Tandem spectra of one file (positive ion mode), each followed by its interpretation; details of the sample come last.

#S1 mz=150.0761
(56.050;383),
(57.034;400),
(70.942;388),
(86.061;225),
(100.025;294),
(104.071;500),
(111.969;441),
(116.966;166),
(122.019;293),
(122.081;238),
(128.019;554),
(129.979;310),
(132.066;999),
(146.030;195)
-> C5H12NO4+; most likely C5H11NO4 as [M+H]+. No structure assigned. Much of the strong signal is not assigned to this ion. tR 6.3 min.

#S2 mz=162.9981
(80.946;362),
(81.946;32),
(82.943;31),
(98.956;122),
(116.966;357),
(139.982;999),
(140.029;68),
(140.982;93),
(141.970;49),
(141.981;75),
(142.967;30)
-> Likely inorganic or metal-containing ion. Confidence 0.80. tR 6.2 min.

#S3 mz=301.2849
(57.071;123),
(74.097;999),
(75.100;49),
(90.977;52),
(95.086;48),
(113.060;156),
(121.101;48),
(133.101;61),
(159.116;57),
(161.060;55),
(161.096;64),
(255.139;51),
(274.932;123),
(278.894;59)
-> Best ion formula, uncertain: C17H37N2O2+. A better scan would help confirm this. Confidence 0.75. tR 6.2 min.
Assigned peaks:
159.116: C12H15+
133.101: C10H13+
121.101: C9H13+
113.060: C6H9O2+
95.086: C7H11+
74.097: C4H12N+
57.071: C4H9+

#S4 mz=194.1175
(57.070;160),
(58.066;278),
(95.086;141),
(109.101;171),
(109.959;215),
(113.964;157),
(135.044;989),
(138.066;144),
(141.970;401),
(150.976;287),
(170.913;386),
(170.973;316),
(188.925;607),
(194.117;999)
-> C11H16NO2+; most likely C11H15NO2 as [M+H]+. No structure assigned. tR 6.3 min.

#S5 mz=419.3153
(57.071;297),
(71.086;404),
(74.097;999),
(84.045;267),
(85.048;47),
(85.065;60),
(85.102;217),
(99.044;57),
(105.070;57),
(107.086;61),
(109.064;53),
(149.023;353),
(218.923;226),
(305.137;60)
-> C26H43O4+; most likely C26H42O4 as [M+H]+. No structure assigned. Much of the strong signal is not assigned to this ion. tR 6.3 min.

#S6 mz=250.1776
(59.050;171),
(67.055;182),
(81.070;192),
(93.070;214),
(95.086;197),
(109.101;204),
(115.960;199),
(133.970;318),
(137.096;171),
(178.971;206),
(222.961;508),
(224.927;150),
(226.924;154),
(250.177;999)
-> Composition C13H25NNaO2+; not identified further. This ion alone may not settle the call. Confidence 0.98. tR 6.2 min.
Assigned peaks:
250.177: C13H25NNaO2+ (precursor)
137.096: C9H13O+
109.101: C8H13+
95.086: C7H11+
93.070: C7H9+
81.070: C6H9+
67.055: C5H7+
59.050: C3H7O+

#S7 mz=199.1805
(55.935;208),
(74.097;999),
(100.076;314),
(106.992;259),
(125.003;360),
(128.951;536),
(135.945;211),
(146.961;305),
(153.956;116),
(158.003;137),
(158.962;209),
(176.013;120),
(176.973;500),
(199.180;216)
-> Composition C11H23N2O+; not identified further. A better scan would help confirm this. Much of the strong signal is not assigned to this ion. tR 6.3 min.

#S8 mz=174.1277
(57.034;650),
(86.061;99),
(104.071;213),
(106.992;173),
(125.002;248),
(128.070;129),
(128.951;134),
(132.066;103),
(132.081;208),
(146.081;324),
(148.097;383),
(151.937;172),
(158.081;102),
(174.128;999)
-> Best ion formula, uncertain: C12H16N+. Much of the strong signal is not assigned to this ion. tR 6.2 min.

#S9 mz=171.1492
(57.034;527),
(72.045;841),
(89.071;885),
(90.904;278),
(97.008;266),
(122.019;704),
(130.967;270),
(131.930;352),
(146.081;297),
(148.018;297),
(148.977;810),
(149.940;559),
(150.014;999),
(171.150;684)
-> Composition C9H19N2O+; not identified further. Much of the strong signal is not assigned to this ion. tR 6.3 min.

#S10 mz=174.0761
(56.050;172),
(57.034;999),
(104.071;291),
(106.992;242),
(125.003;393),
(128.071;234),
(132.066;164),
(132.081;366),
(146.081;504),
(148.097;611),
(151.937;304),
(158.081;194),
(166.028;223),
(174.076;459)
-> Best ion formula, uncertain: C7H12NO4+. tR 6.3 min.

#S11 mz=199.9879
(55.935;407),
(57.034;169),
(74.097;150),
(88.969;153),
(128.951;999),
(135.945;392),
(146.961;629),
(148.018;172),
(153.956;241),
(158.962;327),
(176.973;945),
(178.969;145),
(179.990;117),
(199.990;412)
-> Likely inorganic or metal-containing ion. Confidence 0.80. tR 6.2 min.

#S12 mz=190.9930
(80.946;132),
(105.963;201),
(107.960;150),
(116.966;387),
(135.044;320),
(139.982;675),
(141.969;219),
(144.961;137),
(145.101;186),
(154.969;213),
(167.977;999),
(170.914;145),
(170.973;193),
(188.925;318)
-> Likely inorganic or metal-containing ion. Confidence 0.80. tR 6.2 min.

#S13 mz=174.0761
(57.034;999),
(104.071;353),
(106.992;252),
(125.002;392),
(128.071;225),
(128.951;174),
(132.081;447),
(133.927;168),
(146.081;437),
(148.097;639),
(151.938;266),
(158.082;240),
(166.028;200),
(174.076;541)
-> Composition C7H12NO4+; not identified further. tR 6.2 min.

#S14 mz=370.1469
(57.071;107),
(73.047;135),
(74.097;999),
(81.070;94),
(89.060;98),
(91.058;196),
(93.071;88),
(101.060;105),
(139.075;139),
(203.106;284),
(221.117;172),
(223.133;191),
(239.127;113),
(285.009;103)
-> By mass alone: 101.060 C5H9O2+, 89.060 C4H9O2+, 81.070 C6H9+, 74.097 C4H12N+. tR 6.1 min.

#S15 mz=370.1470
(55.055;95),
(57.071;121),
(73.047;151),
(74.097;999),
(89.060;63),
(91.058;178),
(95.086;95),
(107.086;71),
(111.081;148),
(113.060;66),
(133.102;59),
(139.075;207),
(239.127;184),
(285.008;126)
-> Formula candidates: C21H24NO3S+ (score 0.65, explains 57%); C15H25NNaO8+ (score 0.09, explains 51%). Top candidate: [M+H]+ of C21H23NO3S. Assuming C21H24NO3S+: main product ions: 139.075 C8H11O2+, 133.102 C10H13+, 113.060 C6H9O2+, 111.081 C7H11O+, 107.086 C8H11+, 95.086 C7H11+, 91.058 C4H11S+, 74.097 C4H12N+, 57.071 C4H9+, 55.055 C4H7+. tR 6.3 min.

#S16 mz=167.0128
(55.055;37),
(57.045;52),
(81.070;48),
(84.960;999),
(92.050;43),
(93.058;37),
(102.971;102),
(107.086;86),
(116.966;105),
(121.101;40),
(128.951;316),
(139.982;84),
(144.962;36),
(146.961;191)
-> Likely inorganic or metal-containing ion. A better scan would help confirm this. Confidence 0.78. tR 6.3 min.

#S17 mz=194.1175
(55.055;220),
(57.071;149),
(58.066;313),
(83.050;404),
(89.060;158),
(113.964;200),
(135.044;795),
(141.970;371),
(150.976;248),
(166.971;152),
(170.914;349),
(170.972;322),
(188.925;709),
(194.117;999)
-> C11H16NO2+; most likely C11H15NO2 as [M+H]+. No structure assigned. Confidence 0.80. tR 6.1 min.
Assigned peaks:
194.117: C11H16NO2+ (precursor)
135.044: C8H7O2+
83.050: C5H7O+
58.066: C3H8N+
57.071: C4H9+
55.055: C4H7+

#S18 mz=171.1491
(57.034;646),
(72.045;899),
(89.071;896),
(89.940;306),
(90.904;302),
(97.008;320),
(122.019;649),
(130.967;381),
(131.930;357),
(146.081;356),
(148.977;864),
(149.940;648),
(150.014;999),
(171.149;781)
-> Composition C9H19N2O+; not identified further. Much of the strong signal is not assigned to this ion. tR 6.1 min.

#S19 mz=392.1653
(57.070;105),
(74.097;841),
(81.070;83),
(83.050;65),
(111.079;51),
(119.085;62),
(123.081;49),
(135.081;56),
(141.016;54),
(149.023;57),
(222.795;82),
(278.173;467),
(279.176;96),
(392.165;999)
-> By mass alone: 135.081 C9H11O+, 123.081 C8H11O+, 119.085 C9H11+, 83.050 C5H7O+, 81.070 C6H9+, 74.097 C4H12N+, 57.070 C4H9+. tR 6.2 min.

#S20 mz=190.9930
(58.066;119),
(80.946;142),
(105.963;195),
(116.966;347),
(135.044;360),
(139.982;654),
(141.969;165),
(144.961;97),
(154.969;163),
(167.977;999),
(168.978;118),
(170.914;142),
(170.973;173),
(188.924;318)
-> Likely inorganic or metal-containing ion. Confidence 0.80. tR 6.3 min.

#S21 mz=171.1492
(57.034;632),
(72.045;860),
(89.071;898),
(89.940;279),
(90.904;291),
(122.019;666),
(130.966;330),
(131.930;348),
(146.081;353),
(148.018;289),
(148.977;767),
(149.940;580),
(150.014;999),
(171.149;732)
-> Composition C9H19N2O+; not identified further. Much of the strong signal is not assigned to this ion. tR 6.2 min.

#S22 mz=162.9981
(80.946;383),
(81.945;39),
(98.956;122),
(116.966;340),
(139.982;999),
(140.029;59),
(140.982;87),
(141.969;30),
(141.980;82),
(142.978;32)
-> Likely inorganic or metal-containing ion. Confidence 0.80. tR 6.3 min.

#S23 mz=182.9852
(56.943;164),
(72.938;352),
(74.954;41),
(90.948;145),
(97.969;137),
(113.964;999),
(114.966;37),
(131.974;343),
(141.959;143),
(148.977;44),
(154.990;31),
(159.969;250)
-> Likely inorganic or metal-containing ion. Confidence 0.80. tR 6.2 min.

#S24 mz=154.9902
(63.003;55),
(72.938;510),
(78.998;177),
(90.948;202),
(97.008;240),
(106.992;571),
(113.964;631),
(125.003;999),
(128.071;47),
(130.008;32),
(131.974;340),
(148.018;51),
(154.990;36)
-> Likely iron adduct ion: FeC4H7N2O+. Confidence 0.90. tR 6.2 min.

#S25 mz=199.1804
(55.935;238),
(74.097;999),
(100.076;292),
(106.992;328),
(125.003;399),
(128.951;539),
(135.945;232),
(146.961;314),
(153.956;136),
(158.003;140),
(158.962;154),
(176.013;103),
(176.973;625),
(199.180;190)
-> Composition C11H23N2O+; not identified further. A better scan would help confirm this. Much of the strong signal is not assigned to this ion. tR 6.2 min.

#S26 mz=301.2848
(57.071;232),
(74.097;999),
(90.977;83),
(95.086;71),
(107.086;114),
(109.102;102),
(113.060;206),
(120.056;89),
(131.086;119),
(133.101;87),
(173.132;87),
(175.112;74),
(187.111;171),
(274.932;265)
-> Formula candidates: C17H37N2O2+ (score 0.33, explains 46%). By mass alone: 95.086 C7H11+, 74.097 C4H12N+. tR 6.3 min.

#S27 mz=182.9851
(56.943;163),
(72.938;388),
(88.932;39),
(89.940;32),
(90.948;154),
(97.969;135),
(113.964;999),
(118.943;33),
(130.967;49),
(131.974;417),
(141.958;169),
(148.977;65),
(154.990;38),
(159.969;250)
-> Likely inorganic or metal-containing ion. Confidence 0.80. tR 6.2 min.

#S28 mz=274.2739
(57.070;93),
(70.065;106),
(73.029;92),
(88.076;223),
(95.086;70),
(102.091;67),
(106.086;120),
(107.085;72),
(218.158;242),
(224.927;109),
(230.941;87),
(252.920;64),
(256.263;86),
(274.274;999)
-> Composition C16H36NO2+; not identified further. Confidence 0.99. tR 6.3 min.
Assigned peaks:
274.274: C16H36NO2+ (precursor)
107.085: C8H11+
106.086: C4H12NO2+
102.091: C5H12NO+
95.086: C7H11+
88.076: C4H10NO+
73.029: C3H5O2+
70.065: C4H8N+
57.070: C4H9+

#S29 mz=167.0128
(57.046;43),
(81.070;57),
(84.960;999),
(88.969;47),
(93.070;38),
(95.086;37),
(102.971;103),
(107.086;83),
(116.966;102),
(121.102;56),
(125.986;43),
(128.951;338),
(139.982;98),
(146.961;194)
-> Likely inorganic or metal-containing ion. A better scan would help confirm this. Confidence 0.78. tR 6.2 min.

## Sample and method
Source given for the study: environmental samples
Acquired on: Q Exactive HF
Preparation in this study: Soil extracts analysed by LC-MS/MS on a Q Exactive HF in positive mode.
This injection: setting: forest; method: positive mode LC-MS/MS, Q Exactive HF; material: forest soil
Title: Tuebingen Forest Soil Meta-Metabolome
